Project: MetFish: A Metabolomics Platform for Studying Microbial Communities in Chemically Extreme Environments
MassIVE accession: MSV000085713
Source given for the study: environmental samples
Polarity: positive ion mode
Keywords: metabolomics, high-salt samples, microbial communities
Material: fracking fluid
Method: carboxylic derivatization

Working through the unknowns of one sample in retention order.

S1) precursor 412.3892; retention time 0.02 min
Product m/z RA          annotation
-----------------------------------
86.0967     3
103.1231    1
129.1022    16          C6H13N2O+
174.1600    4
296.2943    100         C19H38NO+
297.2983    8
341.3519    43
342.3556    5
ID: Ion formula probably C24H50N3O2+.

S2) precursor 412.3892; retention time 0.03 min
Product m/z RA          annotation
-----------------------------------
86.0967     1
129.1022    16          C6H13N2O+
174.1595    4
296.2943    100         C19H38NO+
297.2976    8
341.3521    50          C21H45N2O+
342.3558    5
412.3889    1           precursor
ID: Ion formula probably C24H50N3O2+.

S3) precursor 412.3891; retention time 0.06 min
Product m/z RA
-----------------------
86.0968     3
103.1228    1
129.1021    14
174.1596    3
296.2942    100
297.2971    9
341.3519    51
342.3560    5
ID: Ion formula probably C24H50N3O2+.

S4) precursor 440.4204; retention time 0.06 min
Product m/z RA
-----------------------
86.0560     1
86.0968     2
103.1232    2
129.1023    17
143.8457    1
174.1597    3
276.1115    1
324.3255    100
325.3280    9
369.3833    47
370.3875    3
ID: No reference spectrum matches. Formula candidates: C26H54N3O2+ (70% of fragment height). If right, neutral C26H53N3O2, [M+H]+. Assuming C26H54N3O2+: fragments: 369.3833 C23H49N2O+, 324.3255 C21H42NO+, 129.1023 C6H13N2O+.

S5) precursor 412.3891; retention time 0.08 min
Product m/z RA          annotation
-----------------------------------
86.0968     2
129.1022    16          C6H13N2O+
174.1598    4           C8H20N3O+
296.2943    100         C19H38NO+
297.2976    8
341.3522    47          C21H45N2O+
341.3941    1
342.3545    4
ID: Ion formula probably C24H50N3O2+.

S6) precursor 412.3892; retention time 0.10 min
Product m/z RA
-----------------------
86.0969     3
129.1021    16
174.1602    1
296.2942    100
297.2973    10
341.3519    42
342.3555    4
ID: Ion formula probably C24H50N3O2+.

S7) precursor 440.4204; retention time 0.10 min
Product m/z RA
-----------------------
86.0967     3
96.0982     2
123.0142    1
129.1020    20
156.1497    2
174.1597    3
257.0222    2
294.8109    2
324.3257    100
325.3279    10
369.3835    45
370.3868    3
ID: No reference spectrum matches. Formula candidates: C26H54N3O2+ (68% of fragment height). By mass alone: 129.1020 C6H13N2O+.

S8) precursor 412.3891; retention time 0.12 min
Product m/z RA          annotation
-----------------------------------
86.0969     4
129.1022    14          C6H13N2O+
174.1598    4
296.2943    100         C19H38NO+
297.2977    8
341.3520    49          C21H45N2O+
342.3564    5
ID: Ion formula probably C24H50N3O2+.

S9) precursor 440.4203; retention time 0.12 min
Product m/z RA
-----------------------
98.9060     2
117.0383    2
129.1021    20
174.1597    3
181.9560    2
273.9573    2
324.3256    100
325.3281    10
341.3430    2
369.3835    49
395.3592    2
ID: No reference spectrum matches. Formula candidates: C26H54N3O2+ (65% of fragment height). By mass alone: 129.1021 C6H13N2O+.

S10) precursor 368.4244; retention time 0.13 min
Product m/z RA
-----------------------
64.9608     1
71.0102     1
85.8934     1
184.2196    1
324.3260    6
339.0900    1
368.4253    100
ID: Ion formula probably C25H54N+.

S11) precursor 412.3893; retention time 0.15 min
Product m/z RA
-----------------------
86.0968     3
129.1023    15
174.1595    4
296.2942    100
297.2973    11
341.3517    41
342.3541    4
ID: Ion formula probably C24H50N3O2+.

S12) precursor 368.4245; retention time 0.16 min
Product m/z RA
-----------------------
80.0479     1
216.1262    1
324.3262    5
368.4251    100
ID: Ion formula probably C25H54N+.

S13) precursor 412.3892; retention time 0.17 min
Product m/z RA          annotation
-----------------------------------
86.0968     2
129.1022    18          C6H13N2O+
174.1600    2
296.2943    100         C19H38NO+
297.2975    10
341.3132    3
341.3518    48
342.3549    3
ID: Ion formula probably C24H50N3O2+.

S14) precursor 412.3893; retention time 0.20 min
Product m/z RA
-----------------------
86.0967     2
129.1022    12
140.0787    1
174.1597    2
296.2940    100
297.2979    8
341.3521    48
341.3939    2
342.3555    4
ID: Ion formula probably C24H50N3O2+.

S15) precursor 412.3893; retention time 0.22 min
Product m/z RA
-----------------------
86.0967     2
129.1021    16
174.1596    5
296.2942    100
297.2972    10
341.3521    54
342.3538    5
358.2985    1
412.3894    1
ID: Ion formula probably C24H50N3O2+.

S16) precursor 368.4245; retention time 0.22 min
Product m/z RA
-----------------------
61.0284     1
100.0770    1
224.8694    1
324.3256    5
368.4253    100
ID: Ion formula probably C25H54N+.

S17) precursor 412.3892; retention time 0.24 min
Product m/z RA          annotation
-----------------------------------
86.0970     4           C5H12N+
103.1233    2
129.1020    14          C6H13N2O+
174.1597    2
296.2943    100         C19H38NO+
297.2979    11
341.3521    51          C21H45N2O+
342.3551    7
ID: Ion formula probably C24H50N3O2+.

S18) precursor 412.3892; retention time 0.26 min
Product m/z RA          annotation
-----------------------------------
129.1023    12          C6H13N2O+
174.1595    3
296.2944    100         C19H38NO+
297.2978    11
341.3521    40          C21H45N2O+
347.2512    2
ID: Ion formula probably C24H50N3O2+.

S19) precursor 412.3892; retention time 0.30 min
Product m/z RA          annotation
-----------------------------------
129.1021    15          C6H13N2O+
185.0591    3
239.8014    3
296.2943    100         C19H38NO+
297.2968    5
341.3524    37          C21H45N2O+
364.3744    3
ID: Ion formula probably C24H50N3O2+.

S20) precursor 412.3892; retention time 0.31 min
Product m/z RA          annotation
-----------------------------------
50.0779     2
56.9026     3
129.1020    12          C6H13N2O+
158.1083    3
254.1465    3
296.2945    100         C19H38NO+
297.2963    5
341.3522    55          C21H45N2O+
ID: Ion formula probably C24H50N3O2+.

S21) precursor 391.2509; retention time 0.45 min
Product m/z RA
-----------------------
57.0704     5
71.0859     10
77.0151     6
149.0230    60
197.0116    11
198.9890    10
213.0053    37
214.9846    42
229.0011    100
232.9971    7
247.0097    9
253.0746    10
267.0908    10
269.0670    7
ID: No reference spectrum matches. Formula: undetermined. By mass alone: 71.0859 C5H11+, 57.0704 C4H9+.

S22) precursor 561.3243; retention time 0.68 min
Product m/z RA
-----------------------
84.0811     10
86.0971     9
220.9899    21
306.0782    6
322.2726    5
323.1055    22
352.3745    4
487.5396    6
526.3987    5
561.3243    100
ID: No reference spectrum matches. Formula: undetermined. By mass alone: 86.0971 C5H12N+, 84.0811 C5H10N+. Commonly read as 86.0971 (leucine or isoleucine immonium), 84.0811 (lysine or pipecolate immonium), though other structures fit.

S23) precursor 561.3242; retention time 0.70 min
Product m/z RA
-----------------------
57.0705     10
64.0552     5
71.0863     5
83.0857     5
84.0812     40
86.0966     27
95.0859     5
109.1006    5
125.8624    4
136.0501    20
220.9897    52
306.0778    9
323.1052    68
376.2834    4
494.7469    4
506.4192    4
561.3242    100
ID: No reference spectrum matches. Formula: undetermined. By mass alone: 95.0859 C7H11+, 86.0966 C5H12N+, 84.0812 C5H10N+, 83.0857 C6H11+, 57.0705 C4H9+. Commonly read as 86.0966 (leucine or isoleucine immonium), 84.0812 (lysine or pipecolate immonium), though other structures fit.

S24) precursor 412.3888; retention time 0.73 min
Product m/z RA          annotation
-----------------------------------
86.0968     2
103.1232    2
129.1021    13          C6H13N2O+
174.1599    3
296.2943    100         C19H38NO+
297.2975    6
341.3520    42
342.3553    4
367.3327    1
ID: Ion formula probably C24H50N3O2+.

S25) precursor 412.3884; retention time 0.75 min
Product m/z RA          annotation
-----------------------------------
86.0970     2
103.1233    2
129.1022    15          C6H13N2O+
174.1598    3
296.2943    100         C19H38NO+
297.2973    9
341.3521    47          C21H45N2O+
342.3561    4
ID: Ion formula probably C24H50N3O2+.
